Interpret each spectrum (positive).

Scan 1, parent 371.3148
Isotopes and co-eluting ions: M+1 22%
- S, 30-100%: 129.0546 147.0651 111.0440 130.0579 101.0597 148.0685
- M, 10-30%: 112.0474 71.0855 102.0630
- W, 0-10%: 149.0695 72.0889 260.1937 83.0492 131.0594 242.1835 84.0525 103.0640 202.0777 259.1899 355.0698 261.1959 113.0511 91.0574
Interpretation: [M+H]+ of C22H42O4; best candidate, uncertain: Di(2-ethylhexyl) adipate, CCCCC(CC)COC(=O)CCCCC(=O)OCC(CC)CCCC. Likely class: Fatty Acyls. Eluted at 3.4 min. CE 25.
Peaks: 147.0651: C6H11O4+; 129.0546: C6H9O3+; 111.0440: C6H7O2+; 101.0597: C5H9O2+; 71.0855: C5H11+
Ranked candidates for C22H42O4 [M+H]+: Di(2-ethylhexyl) adipate, CCCCC(CC)COC(=O)CCCCC(=O)OCC(CC)CCCC: 0.69; other: 0.31

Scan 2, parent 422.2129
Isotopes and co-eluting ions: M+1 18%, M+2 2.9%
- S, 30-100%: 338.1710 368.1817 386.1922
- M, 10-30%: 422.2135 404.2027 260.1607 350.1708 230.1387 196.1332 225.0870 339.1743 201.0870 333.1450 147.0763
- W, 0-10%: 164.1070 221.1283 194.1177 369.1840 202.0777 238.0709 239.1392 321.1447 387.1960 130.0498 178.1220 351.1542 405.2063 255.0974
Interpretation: Best ion formula, uncertain: C17H32N3O9+. Eluted at 3.5 min. CE 25.
Peaks: 422.2135: precursor; 404.2027: C17H30N3O8+; 386.1922: C17H28N3O7+; 368.1817: C17H26N3O6+; 351.1542: C17H23N2O6+; 350.1708: C17H24N3O5+; 338.1710: C16H24N3O5+; 333.1450: C17H21N2O5+; 321.1447: C16H21N2O5+; 260.1607: C11H22N3O4+; 239.1392: C12H19N2O3+; 230.1387: C11H20NO4+; 225.0870: C10H13N2O4+; 221.1283: C12H17N2O2+; 201.0870: C8H13N2O4+; 196.1332: C11H18NO2+; 194.1177: C11H16NO2+; 178.1220: C11H16NO+; 164.1070: C10H14NO+; 147.0763: C5H11N2O3+; 130.0498: C5H8NO3+
Ranked candidates for C17H31N3O9 [M+H]+: CC(C)CC(NCC(=O)C(O)C(O)C(O)CO)C(=O)NC(CCC(N)=O)C(=O)O (in silico): 0.07; CCC(C)C(NCC(=O)C(O)C(O)C(O)CO)C(=O)NC(CCC(N)=O)C(=O)O (in silico): 0.03; other: 0.90

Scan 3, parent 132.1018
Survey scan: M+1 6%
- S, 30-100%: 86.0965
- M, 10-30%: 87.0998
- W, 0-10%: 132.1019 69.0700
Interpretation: Tentatively Leucine, CC(C)CC(N)C(=O)O or a related isomer (C6H13NO2, [M+H]+). Likely class: Carboxylic acids and derivatives. Eluted at 3.5 min. CE 25.
Peaks: 132.1019: precursor; 86.0965: C5H12N+
Ranked candidates for C6H13NO2 [M+H]+: Leucine, CC(C)CC(N)C(=O)O: 0.56; Isoleucine, CCC(C)C(N)C(=O)O: 0.08; other: 0.36

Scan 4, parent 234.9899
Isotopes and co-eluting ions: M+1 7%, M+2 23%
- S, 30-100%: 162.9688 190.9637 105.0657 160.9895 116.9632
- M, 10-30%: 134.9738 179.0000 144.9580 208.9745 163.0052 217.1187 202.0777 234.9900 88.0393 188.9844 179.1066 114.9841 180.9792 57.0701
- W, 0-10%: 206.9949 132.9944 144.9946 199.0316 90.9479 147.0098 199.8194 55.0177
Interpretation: Losses from the precursor: CH2O2 to 188.9844, C2H2O3 to 160.9895. Fragments with one fitting formula: 55.0177 C3H3O+. No confident formula. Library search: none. Eluted at 3.5 min. CE 25.

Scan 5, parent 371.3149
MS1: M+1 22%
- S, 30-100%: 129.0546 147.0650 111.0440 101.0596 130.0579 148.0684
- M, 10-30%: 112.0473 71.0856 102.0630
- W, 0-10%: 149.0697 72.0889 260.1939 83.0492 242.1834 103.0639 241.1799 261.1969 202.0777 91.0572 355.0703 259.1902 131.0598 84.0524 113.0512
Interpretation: [M+H]+ of C22H42O4; best candidate, uncertain: Di(2-ethylhexyl) adipate, CCCCC(CC)COC(=O)CCCCC(=O)OCC(CC)CCCC. Likely class: Fatty Acyls. Eluted at 3.5 min. CE 25.
Peaks: 147.0650: C6H11O4+; 129.0546: C6H9O3+; 111.0440: C6H7O2+; 101.0596: C5H9O2+; 71.0856: C5H11+
Ranked candidates for C22H42O4 [M+H]+: Di(2-ethylhexyl) adipate, CCCCC(CC)COC(=O)CCCCC(=O)OCC(CC)CCCC: 0.69; other: 0.31

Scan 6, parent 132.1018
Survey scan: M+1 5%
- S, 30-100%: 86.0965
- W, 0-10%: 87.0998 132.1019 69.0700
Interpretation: Tentatively Leucine, CC(C)CC(N)C(=O)O or a related isomer (C6H13NO2, [M+H]+). Likely class: Carboxylic acids and derivatives. Eluted at 3.6 min. CE 25.
Peaks: 132.1019: precursor; 86.0965: C5H12N+
Ranked candidates for C6H13NO2 [M+H]+: Leucine, CC(C)CC(N)C(=O)O: 0.56; Isoleucine, CCC(C)C(N)C(=O)O: 0.08; other: 0.36

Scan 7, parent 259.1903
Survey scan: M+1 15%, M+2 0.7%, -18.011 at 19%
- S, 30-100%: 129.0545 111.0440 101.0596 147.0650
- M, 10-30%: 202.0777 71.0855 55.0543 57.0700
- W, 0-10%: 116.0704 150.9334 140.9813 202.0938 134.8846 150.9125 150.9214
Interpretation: Likely Mono(2-ethylhexyl) adipate, CCCCC(CC)COC(=O)CCCCC(=O)O or a close isomer (C14H26O4, [M+H]+). Likely class: Fatty Acyls. Eluted at 3.7 min. CE 25.
Peaks: 147.0650: C6H11O4+; 129.0545: C6H9O3+; 111.0440: C6H7O2+; 101.0596: C5H9O2+; 71.0855: C5H11+; 57.0700: C4H9+; 55.0543: C4H7+
Ranked candidates for C14H26O4 [M+H]+: Mono(2-ethylhexyl) adipate, CCCCC(CC)COC(=O)CCCCC(=O)O: 0.20; Diisobutyl adipate, CC(C)COC(=O)CCCCC(=O)OCC(C)C: 0.04; other: 0.76

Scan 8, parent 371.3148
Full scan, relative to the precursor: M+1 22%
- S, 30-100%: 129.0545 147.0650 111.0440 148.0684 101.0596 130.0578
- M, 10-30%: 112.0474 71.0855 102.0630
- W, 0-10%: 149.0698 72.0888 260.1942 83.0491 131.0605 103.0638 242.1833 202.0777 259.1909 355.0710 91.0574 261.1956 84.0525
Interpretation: [M+H]+ of C22H42O4; best candidate, uncertain: Di(2-ethylhexyl) adipate, CCCCC(CC)COC(=O)CCCCC(=O)OCC(CC)CCCC. Likely class: Fatty Acyls. Eluted at 3.7 min. CE 25.
Peaks: 147.0650: C6H11O4+; 129.0545: C6H9O3+; 111.0440: C6H7O2+; 101.0596: C5H9O2+; 71.0855: C5H11+
Ranked candidates for C22H42O4 [M+H]+: Di(2-ethylhexyl) adipate, CCCCC(CC)COC(=O)CCCCC(=O)OCC(CC)CCCC: 0.69; other: 0.31

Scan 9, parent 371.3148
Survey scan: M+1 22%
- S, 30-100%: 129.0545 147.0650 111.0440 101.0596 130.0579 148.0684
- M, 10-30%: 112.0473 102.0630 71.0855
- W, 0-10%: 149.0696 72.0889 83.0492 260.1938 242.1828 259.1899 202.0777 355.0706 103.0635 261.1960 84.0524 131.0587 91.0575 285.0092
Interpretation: [M+H]+ of C22H42O4; best candidate, uncertain: Di(2-ethylhexyl) adipate, CCCCC(CC)COC(=O)CCCCC(=O)OCC(CC)CCCC. Likely class: Fatty Acyls. Eluted at 3.8 min. CE 25.
Peaks: 147.0650: C6H11O4+; 129.0545: C6H9O3+; 111.0440: C6H7O2+; 101.0596: C5H9O2+; 71.0855: C5H11+
Ranked candidates for C22H42O4 [M+H]+: Di(2-ethylhexyl) adipate, CCCCC(CC)COC(=O)CCCCC(=O)OCC(CC)CCCC: 0.69; other: 0.31

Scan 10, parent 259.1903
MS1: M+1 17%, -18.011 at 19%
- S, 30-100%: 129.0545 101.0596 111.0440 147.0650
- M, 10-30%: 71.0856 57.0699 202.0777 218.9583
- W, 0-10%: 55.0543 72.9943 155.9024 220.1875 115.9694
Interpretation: Likely Mono(2-ethylhexyl) adipate, CCCCC(CC)COC(=O)CCCCC(=O)O or a close isomer (C14H26O4, [M+H]+). Likely class: Fatty Acyls. Eluted at 3.8 min. CE 25.
Peaks: 147.0650: C6H11O4+; 129.0545: C6H9O3+; 111.0440: C6H7O2+; 101.0596: C5H9O2+; 71.0856: C5H11+; 57.0699: C4H9+; 55.0543: C4H7+
Ranked candidates for C14H26O4 [M+H]+: Mono(2-ethylhexyl) adipate, CCCCC(CC)COC(=O)CCCCC(=O)O: 0.20; Diisobutyl adipate, CC(C)COC(=O)CCCCC(=O)OCC(C)C: 0.04; other: 0.76

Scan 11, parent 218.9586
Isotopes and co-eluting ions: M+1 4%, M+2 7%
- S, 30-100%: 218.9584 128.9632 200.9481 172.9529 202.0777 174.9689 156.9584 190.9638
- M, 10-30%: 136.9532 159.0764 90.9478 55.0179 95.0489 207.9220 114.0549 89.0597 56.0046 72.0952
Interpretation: Reads as inorganic or metal-containing ion. Eluted at 3.9 min. CE 25.

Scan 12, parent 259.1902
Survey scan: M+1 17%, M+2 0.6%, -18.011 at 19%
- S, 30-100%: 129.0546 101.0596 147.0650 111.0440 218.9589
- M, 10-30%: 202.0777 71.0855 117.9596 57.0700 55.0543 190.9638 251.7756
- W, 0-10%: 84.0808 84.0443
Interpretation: Likely Mono(2-ethylhexyl) adipate, CCCCC(CC)COC(=O)CCCCC(=O)O or a close isomer (C14H26O4, [M+H]+). Eluted at 3.9 min. CE 25.
Peaks: 147.0650: C6H11O4+; 129.0546: C6H9O3+; 111.0440: C6H7O2+; 101.0596: C5H9O2+; 71.0855: C5H11+; 57.0700: C4H9+; 55.0543: C4H7+
Ranked candidates for C14H26O4 [M+H]+: Mono(2-ethylhexyl) adipate, CCCCC(CC)COC(=O)CCCCC(=O)O: 0.20; Diisobutyl adipate, CC(C)COC(=O)CCCCC(=O)OCC(C)C: 0.04; other: 0.76

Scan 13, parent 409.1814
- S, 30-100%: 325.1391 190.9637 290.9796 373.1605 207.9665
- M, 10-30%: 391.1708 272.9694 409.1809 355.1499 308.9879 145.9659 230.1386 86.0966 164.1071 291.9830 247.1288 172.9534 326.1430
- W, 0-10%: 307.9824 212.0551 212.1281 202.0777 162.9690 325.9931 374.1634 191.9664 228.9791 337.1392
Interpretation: C16H29N2O10+; most likely C16H28N2O10 as [M+H]+. No structure assigned. The spectrum may be mixed. Eluted at 4.0 min. CE 25.

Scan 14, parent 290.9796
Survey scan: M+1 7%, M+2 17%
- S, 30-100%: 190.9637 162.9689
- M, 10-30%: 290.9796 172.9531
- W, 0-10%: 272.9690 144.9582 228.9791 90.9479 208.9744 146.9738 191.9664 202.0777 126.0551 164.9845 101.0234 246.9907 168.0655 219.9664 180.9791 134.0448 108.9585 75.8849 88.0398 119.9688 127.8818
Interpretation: Reads as inorganic or metal-containing ion. Eluted at 4.0 min. CE 25.

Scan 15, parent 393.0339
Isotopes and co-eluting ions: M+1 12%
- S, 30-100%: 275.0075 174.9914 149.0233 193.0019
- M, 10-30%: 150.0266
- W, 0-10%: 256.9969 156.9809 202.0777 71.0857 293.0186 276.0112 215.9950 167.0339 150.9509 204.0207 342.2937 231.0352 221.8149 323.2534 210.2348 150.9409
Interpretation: Fragments with one fitting formula: 71.0857 C5H11+. Tentative formulas, best first: C11H13N4O10S+ (score 0.12, explains 81%). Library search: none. Eluted at 4.0 min. CE 25.

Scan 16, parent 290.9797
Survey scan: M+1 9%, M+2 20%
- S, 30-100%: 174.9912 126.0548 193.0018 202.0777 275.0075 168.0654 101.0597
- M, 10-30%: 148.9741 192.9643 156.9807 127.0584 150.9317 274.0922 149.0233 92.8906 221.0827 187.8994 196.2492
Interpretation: Losses from the precursor: H3PO4 to 193.0018. No confident formula. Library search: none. Eluted at 4.0 min. CE 25.

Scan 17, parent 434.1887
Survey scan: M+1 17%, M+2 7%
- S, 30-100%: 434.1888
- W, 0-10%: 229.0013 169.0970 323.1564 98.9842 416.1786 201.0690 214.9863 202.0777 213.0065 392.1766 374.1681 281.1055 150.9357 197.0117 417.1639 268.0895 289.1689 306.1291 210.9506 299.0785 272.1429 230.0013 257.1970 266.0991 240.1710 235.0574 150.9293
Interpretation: Losses from the precursor: H2O to 416.1786, C2H4O2 to 374.1681. Fragments with one fitting formula: 169.0970 C8H13N2O2+. No confident formula. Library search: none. Eluted at 4.1 min. CE 25.

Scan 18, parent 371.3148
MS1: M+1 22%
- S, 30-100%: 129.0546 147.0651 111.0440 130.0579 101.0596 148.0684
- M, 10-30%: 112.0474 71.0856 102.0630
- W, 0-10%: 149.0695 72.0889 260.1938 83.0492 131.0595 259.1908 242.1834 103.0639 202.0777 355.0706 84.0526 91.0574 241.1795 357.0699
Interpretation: [M+H]+ of C22H42O4; best candidate, uncertain: Di(2-ethylhexyl) adipate, CCCCC(CC)COC(=O)CCCCC(=O)OCC(CC)CCCC. Likely class: Fatty Acyls. Eluted at 4.1 min. CE 25.
Peaks: 147.0651: C6H11O4+; 129.0546: C6H9O3+; 111.0440: C6H7O2+; 101.0596: C5H9O2+; 71.0856: C5H11+
Ranked candidates for C22H42O4 [M+H]+: Di(2-ethylhexyl) adipate, CCCCC(CC)COC(=O)CCCCC(=O)OCC(CC)CCCC: 0.69; other: 0.31

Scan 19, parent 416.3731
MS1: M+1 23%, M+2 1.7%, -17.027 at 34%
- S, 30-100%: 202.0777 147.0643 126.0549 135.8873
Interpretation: Best ion formula, uncertain: C24H50NO4+. Eluted at 4.1 min. CE 25.

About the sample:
Sample origin: Homo sapiens
MS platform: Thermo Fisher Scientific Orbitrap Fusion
Material: infant stool
Clinical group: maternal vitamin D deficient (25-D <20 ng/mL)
Extract: methanol
Run details: sample source: Infant Stool MS Ionization; chromatography: Reversed phase; Phenomenex Luna C18 (100 mm x 1 mm, 3-micron, 100 angstrom Pore); vitamin d status: Low
Title: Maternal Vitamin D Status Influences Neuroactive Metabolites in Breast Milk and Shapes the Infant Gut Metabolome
